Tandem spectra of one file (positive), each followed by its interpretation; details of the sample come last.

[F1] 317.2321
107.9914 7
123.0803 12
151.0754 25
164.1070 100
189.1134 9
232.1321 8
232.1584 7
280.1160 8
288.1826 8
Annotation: Best ion formula, uncertain: C17H33O5+. Another ion of the same compound would help confirm this. Eluted at 6.1 min.

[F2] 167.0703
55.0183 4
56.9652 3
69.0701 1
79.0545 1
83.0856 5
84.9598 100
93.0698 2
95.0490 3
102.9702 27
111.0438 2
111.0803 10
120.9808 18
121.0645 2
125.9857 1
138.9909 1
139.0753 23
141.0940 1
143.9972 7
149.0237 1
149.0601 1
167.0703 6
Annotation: Assigned ions: 139.0753 C8H11O2+, 111.0803 C7H11O+, 83.0856 C6H11+. Ion formula C9H11O3+; adduct and structure open. Some main peaks are unassigned, so the spectrum may be mixed. Eluted at 6.5 min.

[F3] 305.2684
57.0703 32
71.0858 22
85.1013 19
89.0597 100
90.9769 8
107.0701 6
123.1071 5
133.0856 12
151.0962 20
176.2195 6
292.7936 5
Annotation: Fragment formulas: 151.0962 C6H15O4+, 71.0858 C5H11+, 57.0703 C4H9+. Likely 2-[2-(2-undecoxyethoxy)ethoxy]ethanol, CCCCCCCCCCCOCCOCCOCCO or a close isomer (C17H36O4, [M+H]+). Likely class: Organooxygen compounds. Eluted at 6.7 min.
Chance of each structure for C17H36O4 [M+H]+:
  2-[2-(2-undecoxyethoxy)ethoxy]ethanol, CCCCCCCCCCCOCCOCCOCCO: 0.70
  2-[2-[2-(2-methyldecoxy)ethoxy]ethoxy]ethanol, CCCCCCCCC(C)COCCOCCOCCO: 0.04
  not listed: 0.26

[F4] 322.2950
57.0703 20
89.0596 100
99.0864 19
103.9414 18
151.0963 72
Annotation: Fragment formulas: 151.0963 C6H15O4+, 57.0703 C4H9+. Best ion formula, uncertain: C17H40NO4+. Eluted at 6.7 min.
Chance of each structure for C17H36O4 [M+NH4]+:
  2-[2-(2-undecoxyethoxy)ethoxy]ethanol, CCCCCCCCCCCOCCOCCOCCO: 0.42
  not listed: 0.58

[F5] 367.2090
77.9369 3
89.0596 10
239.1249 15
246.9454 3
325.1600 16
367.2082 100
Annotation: Assigned ions: 239.1249 C11H20NaO4+, 89.0596 C4H9O2+. Best ion formula, uncertain: C18H32NaO6+. Eluted at 6.8 min.

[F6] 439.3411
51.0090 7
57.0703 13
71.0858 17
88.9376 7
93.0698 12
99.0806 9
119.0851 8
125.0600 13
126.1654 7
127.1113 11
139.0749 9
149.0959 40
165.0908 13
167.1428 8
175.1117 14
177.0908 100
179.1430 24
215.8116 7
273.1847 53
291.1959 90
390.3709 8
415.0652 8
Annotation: Tentative formulas, best first: C26H47O5+, score 0.51. If right, neutral C26H46O5, [M+H]+. Assuming C26H47O5+: fragment formulas: 179.1430 C12H19O+, 177.0908 C11H13O2+, 175.1117 C12H15O+, 165.0908 C10H13O2+, 149.0959 C10H13O+, 71.0858 C5H11+. Eluted at 6.9 min.

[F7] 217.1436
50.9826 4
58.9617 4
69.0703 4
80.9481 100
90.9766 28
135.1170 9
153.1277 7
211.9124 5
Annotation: Best ion formula, uncertain: C11H21O4+. Another ion of the same compound would help confirm this. Some main peaks are unassigned, so the spectrum may be mixed. Eluted at 7.5 min.

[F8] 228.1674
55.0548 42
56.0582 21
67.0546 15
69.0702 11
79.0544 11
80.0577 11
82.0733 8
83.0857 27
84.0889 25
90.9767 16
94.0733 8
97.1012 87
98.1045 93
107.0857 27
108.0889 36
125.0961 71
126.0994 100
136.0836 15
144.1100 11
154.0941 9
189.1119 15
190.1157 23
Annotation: Ion formula C13H23O3+; adduct and structure open. What was isolated is the M+1 isotope of that ion. Eluted at 7.7 min.

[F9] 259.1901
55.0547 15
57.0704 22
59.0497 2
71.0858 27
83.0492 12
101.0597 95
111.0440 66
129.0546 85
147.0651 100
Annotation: Peaks explained: 147.0651 C6H11O4+, 129.0546 C6H9O3+, 111.0440 C6H7O2+, 101.0597 C5H9O2+. Likely Mono(2-ethylhexyl) adipate, CCCCC(CC)COC(=O)CCCCC(=O)O or a close isomer (C14H26O4, [M+H]+). Eluted at 9.1 min.
Chance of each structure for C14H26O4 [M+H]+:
  Mono(2-ethylhexyl) adipate, CCCCC(CC)COC(=O)CCCCC(=O)O: 0.40
  Diisobutyl adipate, CC(C)COC(=O)CCCCC(=O)OCC(C)C: 0.04
  not listed: 0.56

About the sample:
Source given for the study: environmental samples
MS platform: Q Exactive
Sample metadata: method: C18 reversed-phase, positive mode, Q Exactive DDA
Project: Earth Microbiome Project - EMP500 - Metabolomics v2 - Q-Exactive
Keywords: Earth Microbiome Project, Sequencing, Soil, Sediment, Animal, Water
